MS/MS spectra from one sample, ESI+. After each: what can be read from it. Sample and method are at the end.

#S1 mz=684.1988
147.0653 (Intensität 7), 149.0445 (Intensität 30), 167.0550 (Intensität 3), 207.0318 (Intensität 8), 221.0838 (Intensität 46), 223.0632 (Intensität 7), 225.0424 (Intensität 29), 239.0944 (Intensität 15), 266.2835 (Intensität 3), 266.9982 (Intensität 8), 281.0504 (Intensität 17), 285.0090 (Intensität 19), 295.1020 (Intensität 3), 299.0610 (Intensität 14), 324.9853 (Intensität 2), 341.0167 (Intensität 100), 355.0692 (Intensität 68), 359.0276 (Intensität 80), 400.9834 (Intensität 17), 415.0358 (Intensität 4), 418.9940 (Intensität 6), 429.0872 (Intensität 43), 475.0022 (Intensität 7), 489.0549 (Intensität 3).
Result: Low-mass fragments fit 149.0445 C5H9O5+, 147.0653 C6H11O4+. Formula: undetermined. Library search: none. Retention 21.5 min.

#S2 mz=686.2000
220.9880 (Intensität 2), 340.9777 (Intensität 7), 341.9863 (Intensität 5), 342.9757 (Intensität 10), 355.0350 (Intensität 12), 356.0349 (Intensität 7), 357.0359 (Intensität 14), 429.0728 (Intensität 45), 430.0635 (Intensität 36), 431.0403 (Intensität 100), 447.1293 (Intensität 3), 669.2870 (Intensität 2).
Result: Likely siloxane background ion. A better scan would help confirm this. Retention 21.5 min.

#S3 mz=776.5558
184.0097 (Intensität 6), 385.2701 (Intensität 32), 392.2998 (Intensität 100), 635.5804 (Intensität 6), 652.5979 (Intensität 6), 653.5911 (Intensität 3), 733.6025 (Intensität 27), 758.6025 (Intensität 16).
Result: Composition C45H79NO7P+; not identified further. Retention 21.4 min.

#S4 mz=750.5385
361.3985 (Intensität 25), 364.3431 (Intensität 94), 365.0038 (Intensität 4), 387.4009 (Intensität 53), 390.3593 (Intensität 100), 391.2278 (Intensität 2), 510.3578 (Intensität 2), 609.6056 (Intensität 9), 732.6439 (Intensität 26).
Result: Composition C43H77NO7P+; not identified further. A better scan would help confirm this. Retention 20.0 min.

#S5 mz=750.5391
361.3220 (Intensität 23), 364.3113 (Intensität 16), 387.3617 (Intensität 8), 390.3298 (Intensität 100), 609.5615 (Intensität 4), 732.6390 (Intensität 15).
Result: Best ion formula, uncertain: C43H77NO7P+. Retention 20.1 min.

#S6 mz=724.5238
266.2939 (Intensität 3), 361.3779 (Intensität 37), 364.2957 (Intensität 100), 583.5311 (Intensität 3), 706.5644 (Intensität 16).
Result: Best ion formula, uncertain: C41H75NO7P+. Likely class: Glycerophospholipids. Retention 19.8 min.
Peak assignments: 364.2957: C19H43NO3P+

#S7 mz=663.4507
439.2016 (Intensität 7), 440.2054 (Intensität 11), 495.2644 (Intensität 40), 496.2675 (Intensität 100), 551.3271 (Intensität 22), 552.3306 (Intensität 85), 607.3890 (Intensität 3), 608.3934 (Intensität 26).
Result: Likely Tris(2,4-di-tert-butylphenyl)phosphate, CC(C)(C)c1ccc(OP(=O)(Oc2ccc(C(C)(C)C)cc2C(C)(C)C)Oc2ccc(C(C)(C)C)cc2C(C)(C)C)c(C(C)(C)C)c1 (C42H63O4P, [M+H]+). Much of the strong signal is not assigned to this ion. Retention 20.9 min.

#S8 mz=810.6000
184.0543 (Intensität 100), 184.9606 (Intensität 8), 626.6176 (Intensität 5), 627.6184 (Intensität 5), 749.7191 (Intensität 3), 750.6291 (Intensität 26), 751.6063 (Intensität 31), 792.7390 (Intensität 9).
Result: Best ion formula, uncertain: C46H85NO8P+. A better scan would help confirm this. Much of the strong signal is not assigned to this ion. Retention 20.9 min.

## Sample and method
Sample origin: Homo sapiens
Mass spectrometer: LTQ Velos ETD
Sample: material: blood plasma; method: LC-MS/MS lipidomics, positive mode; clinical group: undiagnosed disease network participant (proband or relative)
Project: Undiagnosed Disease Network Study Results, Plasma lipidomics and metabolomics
